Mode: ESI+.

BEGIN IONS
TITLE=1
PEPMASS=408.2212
148.004 999 C2H7NNaO3S+
130.087 526 C6H12NO2+
406.201 501
129.102 279
147.113 259
84.081 233 C5H10N+
408.217 74 C20H35NNaO4S+ (precursor)
131.088 57
126.022 39
159.078 37
END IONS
A weak lead: FA 18:3 amide of taurine, C20H35NO4S, [M+Na]+. Another ion of the same compound would help confirm this. (p = 0.65). RT 394 s.

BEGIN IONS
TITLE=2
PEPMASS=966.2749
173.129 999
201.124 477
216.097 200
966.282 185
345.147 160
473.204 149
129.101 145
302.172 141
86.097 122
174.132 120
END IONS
Small ions: 86.097 C5H12N+. RT 397 s.

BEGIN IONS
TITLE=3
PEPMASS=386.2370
126.023 999 C2H8NO3S+
148.005 742
261.223 353 C15H33OS+
135.118 253 C10H15+
109.101 151 C8H13+
121.102 122
107.085 121 C8H11+
93.072 120
133.102 114
119.087 91
END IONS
A weak lead: FA 18:3 amide of taurine, C20H35NO4S, [M+H]+. (p = 0.76). RT 395 s.

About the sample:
Source given for the study: food metagenome
MS platform: maXis
Study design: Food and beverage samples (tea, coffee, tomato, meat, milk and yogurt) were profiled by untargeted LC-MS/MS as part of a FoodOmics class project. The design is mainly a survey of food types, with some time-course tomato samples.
Sample metadata: material: turkey; method: C18 reversed-phase UHPLC, maXis Impact, positive mode; extract: ethanol
Study: Sytem wide MS class 2018 FoodOmics - Full
Repository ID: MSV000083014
